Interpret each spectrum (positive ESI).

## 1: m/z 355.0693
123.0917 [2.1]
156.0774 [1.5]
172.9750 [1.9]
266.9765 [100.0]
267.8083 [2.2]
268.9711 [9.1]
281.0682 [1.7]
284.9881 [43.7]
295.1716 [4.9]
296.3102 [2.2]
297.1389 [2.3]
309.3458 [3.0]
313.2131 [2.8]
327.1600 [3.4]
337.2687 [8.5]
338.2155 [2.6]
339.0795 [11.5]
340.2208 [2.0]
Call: Reads as siloxane background ion. A better scan would help confirm this. Estimated probability 0.93. Eluted at 477 s.

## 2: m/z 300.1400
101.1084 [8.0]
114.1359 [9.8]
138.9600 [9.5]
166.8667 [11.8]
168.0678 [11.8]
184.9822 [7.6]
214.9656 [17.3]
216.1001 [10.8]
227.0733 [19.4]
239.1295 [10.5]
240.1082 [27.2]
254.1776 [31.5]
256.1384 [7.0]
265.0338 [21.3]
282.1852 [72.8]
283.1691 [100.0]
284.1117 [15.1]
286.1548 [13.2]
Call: Tentative composition C10H18N7O4+. Some main peaks are unassigned, so the spectrum may be mixed. Eluted at 499 s.

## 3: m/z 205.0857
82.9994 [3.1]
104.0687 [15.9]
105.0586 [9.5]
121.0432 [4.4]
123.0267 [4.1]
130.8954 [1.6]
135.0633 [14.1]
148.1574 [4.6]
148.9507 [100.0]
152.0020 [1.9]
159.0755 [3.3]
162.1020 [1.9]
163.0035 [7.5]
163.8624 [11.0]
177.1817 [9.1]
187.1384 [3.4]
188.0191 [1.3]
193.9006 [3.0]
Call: Tentative composition C12H13O3+. A better scan would help confirm this. Some main peaks are unassigned, so the spectrum may be mixed. Eluted at 507 s.

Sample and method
MS platform: LTQ Velos ETD
This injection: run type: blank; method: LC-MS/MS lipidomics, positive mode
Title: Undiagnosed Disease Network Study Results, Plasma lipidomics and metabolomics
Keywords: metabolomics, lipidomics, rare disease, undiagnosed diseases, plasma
